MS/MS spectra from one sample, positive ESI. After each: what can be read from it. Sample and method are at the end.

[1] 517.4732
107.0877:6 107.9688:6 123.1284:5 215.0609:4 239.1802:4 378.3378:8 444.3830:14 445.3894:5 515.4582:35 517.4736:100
Tentative formulas, best first: C33H61N2O2+, score 0.34. Retention time: 7.2 min.

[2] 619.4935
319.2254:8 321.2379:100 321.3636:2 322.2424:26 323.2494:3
Ion formula probably C36H68NaO6+. Retention time: 6.6 min.

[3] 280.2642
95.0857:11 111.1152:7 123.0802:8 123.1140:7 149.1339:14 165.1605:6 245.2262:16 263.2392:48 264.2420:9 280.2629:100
Ion formula C18H34NO+; adduct and structure open. This scan alone may not settle the call. Retention time: 6.8 min.

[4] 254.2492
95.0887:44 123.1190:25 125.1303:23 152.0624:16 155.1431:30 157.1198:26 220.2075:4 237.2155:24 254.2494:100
Ion formula C16H32NO+; adduct and structure open. This scan alone may not settle the call. Retention time: 6.7 min.

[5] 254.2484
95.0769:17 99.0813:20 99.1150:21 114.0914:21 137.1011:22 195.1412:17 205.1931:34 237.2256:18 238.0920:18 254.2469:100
Ion formula probably C16H32NO+. Retention time: 6.6 min.

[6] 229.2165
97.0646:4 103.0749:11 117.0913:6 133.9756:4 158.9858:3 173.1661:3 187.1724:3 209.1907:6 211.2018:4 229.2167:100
C14H29O2+; most likely C14H28O2 as [M+H]+. No structure assigned. Retention time: 6.9 min.

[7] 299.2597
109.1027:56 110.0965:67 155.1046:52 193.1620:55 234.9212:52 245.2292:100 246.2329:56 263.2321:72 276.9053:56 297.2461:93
Ion formula C18H35O3+; adduct and structure open. This scan alone may not settle the call. Much of the strong signal is not assigned to this ion. Retention time: 6.8 min.

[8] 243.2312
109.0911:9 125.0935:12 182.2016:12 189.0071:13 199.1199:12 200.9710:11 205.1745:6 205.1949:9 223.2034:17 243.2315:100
Ion formula probably C15H31O2+. This scan alone may not settle the call. Retention time: 7.1 min.

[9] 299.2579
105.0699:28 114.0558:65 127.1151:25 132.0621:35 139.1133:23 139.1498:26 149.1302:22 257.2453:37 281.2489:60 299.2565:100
C18H35O3+; most likely C18H34O3 as [M+H]+. No structure assigned. Much of the strong signal is not assigned to this ion. Retention time: 6.5 min.

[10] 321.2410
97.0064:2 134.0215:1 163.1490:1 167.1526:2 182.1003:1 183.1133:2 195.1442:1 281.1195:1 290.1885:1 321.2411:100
Ion formula C18H34NaO3+; adduct and structure open. Another ion of the same compound would help confirm this. Retention time: 6.6 min.

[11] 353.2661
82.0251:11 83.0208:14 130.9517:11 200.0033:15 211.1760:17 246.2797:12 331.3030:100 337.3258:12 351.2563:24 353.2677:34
Ion formula C19H38NaO4+; adduct and structure open. Another ion of the same compound would help confirm this. Much of the strong signal is not assigned to this ion. Retention time: 7.2 min.

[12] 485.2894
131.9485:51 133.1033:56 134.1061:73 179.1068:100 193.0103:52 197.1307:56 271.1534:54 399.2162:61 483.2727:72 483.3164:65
Ion formula probably C29H41O6+. This scan alone may not settle the call. Much of the strong signal is not assigned to this ion. Retention time: 6.9 min.

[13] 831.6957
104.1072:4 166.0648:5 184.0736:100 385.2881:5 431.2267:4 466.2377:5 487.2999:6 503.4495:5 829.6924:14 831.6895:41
C47H96N2O7P+; most likely C47H95N2O7P as [M+H]+. No structure assigned. Retention time: 7.1 min.

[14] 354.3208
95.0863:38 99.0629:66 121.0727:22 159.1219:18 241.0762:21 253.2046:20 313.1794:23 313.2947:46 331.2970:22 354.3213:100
Low-mass fragments fit 95.0863 C7H11+. Retention time: 7.1 min.

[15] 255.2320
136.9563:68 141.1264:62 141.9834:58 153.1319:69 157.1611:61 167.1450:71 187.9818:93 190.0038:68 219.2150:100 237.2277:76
C16H31O2+; most likely C16H30O2 as [M+H]+. No structure assigned. Much of the strong signal is not assigned to this ion. Retention time: 7.2 min.

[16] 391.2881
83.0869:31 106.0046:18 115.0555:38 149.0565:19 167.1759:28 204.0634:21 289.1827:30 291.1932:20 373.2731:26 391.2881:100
Unknown. Retention time: 6.9 min.

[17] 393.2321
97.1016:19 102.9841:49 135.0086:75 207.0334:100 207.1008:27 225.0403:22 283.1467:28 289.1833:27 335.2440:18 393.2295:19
Low-mass fragments fit 97.1016 C7H13+. Retention time: 7.0 min.

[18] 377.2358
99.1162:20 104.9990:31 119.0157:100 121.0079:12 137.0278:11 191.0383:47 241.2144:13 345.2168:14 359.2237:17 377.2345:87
Ion formula probably C19H37O5S+. Retention time: 6.6 min.

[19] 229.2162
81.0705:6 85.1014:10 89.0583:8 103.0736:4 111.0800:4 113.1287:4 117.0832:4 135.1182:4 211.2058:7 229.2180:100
Neutral losses: H2O to 211.2058. Low-mass fragments fit 85.1014 C6H13+. Retention time: 6.9 min.

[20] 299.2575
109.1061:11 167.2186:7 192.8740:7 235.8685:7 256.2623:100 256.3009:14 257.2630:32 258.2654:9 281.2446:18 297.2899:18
Ion formula probably C18H35O3+. This scan alone may not settle the call. Much of the strong signal is not assigned to this ion. Retention time: 7.1 min.

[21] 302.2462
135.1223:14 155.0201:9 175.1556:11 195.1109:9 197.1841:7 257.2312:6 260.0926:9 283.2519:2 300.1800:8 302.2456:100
Ion formula probably C20H32NO+. This scan alone may not settle the call. Retention time: 6.9 min.

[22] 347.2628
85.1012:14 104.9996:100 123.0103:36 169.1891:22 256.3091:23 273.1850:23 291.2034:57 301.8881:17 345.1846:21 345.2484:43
Ion formula C19H39O3S+; adduct and structure open. This scan alone may not settle the call. Retention time: 7.1 min.

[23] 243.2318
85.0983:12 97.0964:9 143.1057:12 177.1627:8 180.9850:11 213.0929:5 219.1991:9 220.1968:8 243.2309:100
C15H31O2+; most likely C15H30O2 as [M+H]+. No structure assigned. Retention time: 7.2 min.

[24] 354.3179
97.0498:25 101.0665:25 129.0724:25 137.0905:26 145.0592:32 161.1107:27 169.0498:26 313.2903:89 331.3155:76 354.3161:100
Low-mass fragments fit 97.0498 C3H5N4+. Retention time: 7.0 min.

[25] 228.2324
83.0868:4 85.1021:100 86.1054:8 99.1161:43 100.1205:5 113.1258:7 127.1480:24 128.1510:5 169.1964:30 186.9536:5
Ion formula C14H30NO+; adduct and structure open. This scan alone may not settle the call. Retention time: 6.6 min.

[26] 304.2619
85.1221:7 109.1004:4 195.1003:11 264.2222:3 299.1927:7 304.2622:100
Ion formula C18H35NNaO+; adduct and structure open. Another ion of the same compound would help confirm this. Retention time: 7.2 min.

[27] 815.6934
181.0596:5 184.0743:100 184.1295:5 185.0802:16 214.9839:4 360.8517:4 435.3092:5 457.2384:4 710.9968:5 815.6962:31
A weak lead: SM 42:2;O2, C47H93N2O6P, [M+H]+. The selected precursor is its M+2 isotope peak. Retention time: 7.0 min.

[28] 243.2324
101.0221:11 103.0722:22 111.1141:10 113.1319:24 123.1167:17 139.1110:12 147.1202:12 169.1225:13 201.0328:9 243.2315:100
C15H31O2+; most likely C15H30O2 as [M+H]+. No structure assigned. Retention time: 7.2 min.

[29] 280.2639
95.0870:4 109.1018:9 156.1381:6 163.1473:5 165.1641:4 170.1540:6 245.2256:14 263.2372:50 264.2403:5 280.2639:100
Likely the lipid FA 18:2 amide (C18H33NO, [M+H]+). Retention time: 6.8 min.

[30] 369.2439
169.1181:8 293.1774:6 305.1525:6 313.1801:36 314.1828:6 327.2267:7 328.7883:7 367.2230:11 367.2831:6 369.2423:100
Ion formula C19H38NaO3S+; adduct and structure open. Another ion of the same compound would help confirm this. Retention time: 7.1 min.

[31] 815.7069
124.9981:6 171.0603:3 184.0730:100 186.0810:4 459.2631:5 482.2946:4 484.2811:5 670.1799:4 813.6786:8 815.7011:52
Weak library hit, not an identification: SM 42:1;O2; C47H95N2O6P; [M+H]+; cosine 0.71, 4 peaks. Retention time: 7.1 min.

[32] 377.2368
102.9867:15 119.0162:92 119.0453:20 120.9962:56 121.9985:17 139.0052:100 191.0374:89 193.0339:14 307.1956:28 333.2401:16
C19H37O5S+; most likely C19H36O5S as [M+H]+. No structure assigned. Retention time: 6.9 min.

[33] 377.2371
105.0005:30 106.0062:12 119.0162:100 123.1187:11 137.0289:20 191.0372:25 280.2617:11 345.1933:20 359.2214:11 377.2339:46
Ion formula probably C19H37O5S+. This scan alone may not settle the call. Retention time: 6.6 min.

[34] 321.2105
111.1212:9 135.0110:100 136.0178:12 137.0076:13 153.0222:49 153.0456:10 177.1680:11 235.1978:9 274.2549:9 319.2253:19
Ion formula probably C16H33O4S+. Another ion of the same compound would help confirm this. Retention time: 6.8 min.

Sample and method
Organism or sample type: Homo sapiens
Mass spectrometer: maXis
Extract: methanol-water (4:1)
Method: C18 reverse phase, ESI positive, maXis
Clinical group: healthy, caries free
Dentition stage: Mixed
Material: saliva
Study: Children Saliva
Tags: Saliva Childhood Caries Health
